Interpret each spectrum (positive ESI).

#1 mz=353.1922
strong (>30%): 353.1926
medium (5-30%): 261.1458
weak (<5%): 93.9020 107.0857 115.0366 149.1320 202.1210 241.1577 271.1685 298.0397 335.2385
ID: Ion formula probably C17H30NaO6+. Eluted at 785 s.
Annotated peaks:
  m/z 107.0857 C8H11+
  m/z 115.0366 C3H8NaO3+
  m/z 149.1320 C11H17+
  m/z 261.1458 C14H22NaO3+ (loss of C3H8O3)
  m/z 353.1926 C17H30NaO6+ precursor

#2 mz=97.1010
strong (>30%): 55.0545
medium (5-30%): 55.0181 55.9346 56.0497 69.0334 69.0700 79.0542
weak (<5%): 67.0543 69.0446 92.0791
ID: The ion is C7H13+. A better scan would help confirm this. Eluted at 784 s.
Annotated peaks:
  m/z 55.0545 C4H7+ (loss of C3H6)
  m/z 67.0543 C5H7+ (loss of C2H6)
  m/z 69.0700 C5H9+ (loss of C2H4)

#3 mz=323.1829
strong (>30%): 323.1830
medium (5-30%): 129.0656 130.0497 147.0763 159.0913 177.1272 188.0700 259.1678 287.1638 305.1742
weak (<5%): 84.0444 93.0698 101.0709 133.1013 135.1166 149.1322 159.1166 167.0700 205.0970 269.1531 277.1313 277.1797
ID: Precursor loses CH2O2 + H2O to 259.1678. Fragments with one fitting formula: 159.1166 C12H15+, 159.0913 C10H11N2+, 149.1322 C11H17+, 147.0763 C5H11N2O3+, 135.1166 C10H15+, 133.1013 C10H13+, 130.0497 C5H8NO3+, 129.0656 C5H9N2O2+, 101.0709 C4H9N2O+, 93.0698 C7H9+, 84.0444 C4H6NO+. Commonly read as 159.0913 (tryptophan immonium), 84.0444 (glutamate or glutamine fragment), though other structures fit. Eluted at 788 s.

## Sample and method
Source: Homo sapiens
Sample: material: urine; method: LC-MS/MS positive, data-dependent MS2 setting IE2; treatment: smokers
Project: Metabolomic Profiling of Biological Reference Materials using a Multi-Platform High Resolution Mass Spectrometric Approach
